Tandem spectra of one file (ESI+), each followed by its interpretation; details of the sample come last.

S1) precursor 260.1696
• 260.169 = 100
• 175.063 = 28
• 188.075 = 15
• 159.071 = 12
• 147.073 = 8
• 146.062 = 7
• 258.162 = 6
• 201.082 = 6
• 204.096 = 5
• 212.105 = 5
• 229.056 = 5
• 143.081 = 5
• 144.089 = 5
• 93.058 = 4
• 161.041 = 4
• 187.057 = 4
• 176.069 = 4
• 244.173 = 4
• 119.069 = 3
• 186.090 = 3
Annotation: Likely calcium adduct ion: CaC15H26N+. This scan alone may not settle the call. RT = 8.3 min

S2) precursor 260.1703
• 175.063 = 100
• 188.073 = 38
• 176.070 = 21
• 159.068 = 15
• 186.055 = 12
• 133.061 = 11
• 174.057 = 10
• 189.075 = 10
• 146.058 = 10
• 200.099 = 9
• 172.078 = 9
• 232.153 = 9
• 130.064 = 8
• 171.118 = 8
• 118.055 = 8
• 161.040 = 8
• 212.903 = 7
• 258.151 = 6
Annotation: Likely calcium adduct ion: CaC15H26N+. This scan alone may not settle the call. RT = 8.0 min

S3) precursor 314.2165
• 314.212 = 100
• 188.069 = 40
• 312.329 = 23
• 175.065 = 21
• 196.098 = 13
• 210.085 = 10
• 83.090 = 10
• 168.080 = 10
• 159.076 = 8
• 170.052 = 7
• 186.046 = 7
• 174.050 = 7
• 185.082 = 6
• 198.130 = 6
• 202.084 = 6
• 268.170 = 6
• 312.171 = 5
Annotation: Likely metal adduct ion. This scan alone may not settle the call. RT = 7.2 min

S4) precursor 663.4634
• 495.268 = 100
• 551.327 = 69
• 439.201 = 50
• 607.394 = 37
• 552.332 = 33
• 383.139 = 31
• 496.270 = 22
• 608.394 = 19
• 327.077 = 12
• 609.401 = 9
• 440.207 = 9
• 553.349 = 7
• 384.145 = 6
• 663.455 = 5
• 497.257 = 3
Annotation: Precursor loses C4H8 to 607.394. Peaks explained: 551.327 C34H48O4P+, 495.268 C30H40O4P+, 439.201 C26H32O4P+. Likely Tris(2,4-di-tert-butylphenyl)phosphate, CC(C)(C)c1ccc(OP(=O)(Oc2ccc(C(C)(C)C)cc2C(C)(C)C)Oc2ccc(C(C)(C)C)cc2C(C)(C)C)c(C(C)(C)C)c1 (C42H63O4P, [M+H]+). RT = 7.5 min.
Chance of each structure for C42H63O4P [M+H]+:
0.83 Tris(2,4-di-tert-butylphenyl)phosphate, CC(C)(C)c1ccc(OP(=O)(Oc2ccc(C(C)(C)C)cc2C(C)(C)C)Oc2ccc(C(C)(C)C)cc2C(C)(C)C)c(C(C)(C)C)c1
0.17 other

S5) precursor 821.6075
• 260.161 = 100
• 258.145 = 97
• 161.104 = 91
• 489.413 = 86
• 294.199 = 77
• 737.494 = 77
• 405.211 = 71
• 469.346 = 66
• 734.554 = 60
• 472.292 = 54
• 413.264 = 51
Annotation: Tentatively the lipid PA 45:4;O (C48H87O9P, [M+H-H2O]+). This scan alone may not settle the call. RT = 7.2 min

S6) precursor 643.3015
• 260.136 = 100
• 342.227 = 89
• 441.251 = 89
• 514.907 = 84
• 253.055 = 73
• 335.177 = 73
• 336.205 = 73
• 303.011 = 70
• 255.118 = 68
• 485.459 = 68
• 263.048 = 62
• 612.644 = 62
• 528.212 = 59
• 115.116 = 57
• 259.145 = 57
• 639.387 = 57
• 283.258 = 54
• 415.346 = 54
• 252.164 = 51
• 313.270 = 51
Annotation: C33H50NaO7P2+; most likely C33H50O7P2 as [M+Na]+. No structure assigned. Another ion of the same compound would help confirm this. RT = 7.1 min

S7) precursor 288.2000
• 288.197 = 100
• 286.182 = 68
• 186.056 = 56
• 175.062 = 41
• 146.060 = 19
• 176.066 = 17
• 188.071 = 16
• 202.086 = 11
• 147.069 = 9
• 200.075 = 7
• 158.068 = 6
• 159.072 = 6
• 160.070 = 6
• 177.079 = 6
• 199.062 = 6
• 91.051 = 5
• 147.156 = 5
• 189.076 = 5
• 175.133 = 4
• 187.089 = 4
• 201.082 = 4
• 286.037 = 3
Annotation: Likely calcium adduct ion: CaC17H30N+. RT = 7.9 min

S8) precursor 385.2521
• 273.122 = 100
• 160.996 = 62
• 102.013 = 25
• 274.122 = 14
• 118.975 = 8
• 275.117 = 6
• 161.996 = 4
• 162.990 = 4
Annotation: C19H37N4S2+; most likely C19H36N4S2 as [M+H]+. No structure assigned. RT = 7.3 min.
Chance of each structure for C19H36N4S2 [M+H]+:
0.10 6-(dioctylamino)-1H-1,3,5-triazine-2,4-dithione, CCCCCCCCN(CCCCCCCC)c1nc(=S)[nH]c(=S)[nH]1
0.06 6-[bis(2-ethylhexyl)amino]-1H-1,3,5-triazine-2,4-dithione, CCCCC(CC)CN(CC(CC)CCCC)c1nc(=S)[nH]c(=S)[nH]1
0.84 other

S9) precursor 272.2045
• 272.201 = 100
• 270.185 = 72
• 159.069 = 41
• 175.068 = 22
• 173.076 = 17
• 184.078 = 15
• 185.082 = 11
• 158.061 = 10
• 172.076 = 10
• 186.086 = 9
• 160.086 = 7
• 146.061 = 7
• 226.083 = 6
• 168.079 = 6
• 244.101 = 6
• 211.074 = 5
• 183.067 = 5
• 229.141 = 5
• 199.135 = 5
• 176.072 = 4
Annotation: Ion formula probably C18H26NO+. This scan alone may not settle the call. RT = 7.2 min

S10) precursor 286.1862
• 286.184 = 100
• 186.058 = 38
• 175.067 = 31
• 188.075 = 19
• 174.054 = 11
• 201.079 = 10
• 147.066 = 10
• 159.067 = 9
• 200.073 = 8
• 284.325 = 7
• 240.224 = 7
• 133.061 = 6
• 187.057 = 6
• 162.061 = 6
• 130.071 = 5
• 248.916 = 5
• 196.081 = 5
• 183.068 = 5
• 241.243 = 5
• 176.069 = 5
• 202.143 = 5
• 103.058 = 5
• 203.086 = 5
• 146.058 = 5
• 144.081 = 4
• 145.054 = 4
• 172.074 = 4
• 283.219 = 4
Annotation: Likely calcium adduct ion: CaC17H28N+. This scan alone may not settle the call. RT = 8.4 min

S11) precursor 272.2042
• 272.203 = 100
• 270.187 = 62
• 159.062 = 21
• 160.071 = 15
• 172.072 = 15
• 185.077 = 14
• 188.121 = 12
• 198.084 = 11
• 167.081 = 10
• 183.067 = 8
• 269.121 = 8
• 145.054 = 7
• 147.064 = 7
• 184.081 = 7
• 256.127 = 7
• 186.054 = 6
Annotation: Ion formula probably C18H26NO+. This scan alone may not settle the call. RT = 8.1 min

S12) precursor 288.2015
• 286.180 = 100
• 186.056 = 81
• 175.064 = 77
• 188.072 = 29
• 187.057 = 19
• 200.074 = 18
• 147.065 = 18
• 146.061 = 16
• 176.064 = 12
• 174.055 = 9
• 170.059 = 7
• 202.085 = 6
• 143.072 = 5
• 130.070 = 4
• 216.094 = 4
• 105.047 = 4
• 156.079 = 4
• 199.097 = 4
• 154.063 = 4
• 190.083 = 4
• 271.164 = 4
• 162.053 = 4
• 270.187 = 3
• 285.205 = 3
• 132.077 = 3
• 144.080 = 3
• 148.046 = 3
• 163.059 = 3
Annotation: Likely calcium adduct ion: CaC17H30N+. RT = 7.3 min

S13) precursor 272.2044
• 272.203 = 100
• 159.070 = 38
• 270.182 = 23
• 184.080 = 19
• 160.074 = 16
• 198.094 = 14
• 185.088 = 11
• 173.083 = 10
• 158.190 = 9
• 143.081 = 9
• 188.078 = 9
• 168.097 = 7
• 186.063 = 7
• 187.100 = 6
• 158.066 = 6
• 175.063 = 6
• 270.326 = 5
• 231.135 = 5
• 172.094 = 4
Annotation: Ion formula probably C18H26NO+. This scan alone may not settle the call. RT = 8.4 min

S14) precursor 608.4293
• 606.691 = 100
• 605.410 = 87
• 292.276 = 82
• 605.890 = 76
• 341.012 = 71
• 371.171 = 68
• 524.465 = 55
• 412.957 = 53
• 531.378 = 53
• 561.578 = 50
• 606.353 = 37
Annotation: Ion formula probably C33H63KNO6+. Another ion of the same compound would help confirm this. RT = 8.2 min

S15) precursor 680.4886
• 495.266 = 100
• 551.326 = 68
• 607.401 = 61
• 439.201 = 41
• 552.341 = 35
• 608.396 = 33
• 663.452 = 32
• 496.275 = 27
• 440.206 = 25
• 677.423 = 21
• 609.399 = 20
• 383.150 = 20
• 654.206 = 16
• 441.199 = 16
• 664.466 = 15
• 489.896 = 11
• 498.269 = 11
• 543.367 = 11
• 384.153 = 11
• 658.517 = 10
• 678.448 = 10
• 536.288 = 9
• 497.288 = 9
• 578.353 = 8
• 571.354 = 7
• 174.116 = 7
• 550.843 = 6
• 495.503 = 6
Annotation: Ion formula probably C42H67NO4P+. Likely class: Organic phosphoric acids and derivatives. This scan alone may not settle the call. RT = 7.5 min

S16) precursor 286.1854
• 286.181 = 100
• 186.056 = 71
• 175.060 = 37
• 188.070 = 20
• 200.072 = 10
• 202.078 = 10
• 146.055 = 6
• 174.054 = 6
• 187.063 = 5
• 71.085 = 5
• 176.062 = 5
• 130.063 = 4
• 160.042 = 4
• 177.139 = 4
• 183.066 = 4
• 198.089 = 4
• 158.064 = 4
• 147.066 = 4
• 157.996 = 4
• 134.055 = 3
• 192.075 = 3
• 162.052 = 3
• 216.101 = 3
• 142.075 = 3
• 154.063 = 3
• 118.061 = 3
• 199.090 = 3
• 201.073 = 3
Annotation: Likely calcium adduct ion: CaC15H29NNa+. RT = 7.3 min

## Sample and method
Source: Pseudomonas aeruginosa
Instrument: microTOF LC
Sample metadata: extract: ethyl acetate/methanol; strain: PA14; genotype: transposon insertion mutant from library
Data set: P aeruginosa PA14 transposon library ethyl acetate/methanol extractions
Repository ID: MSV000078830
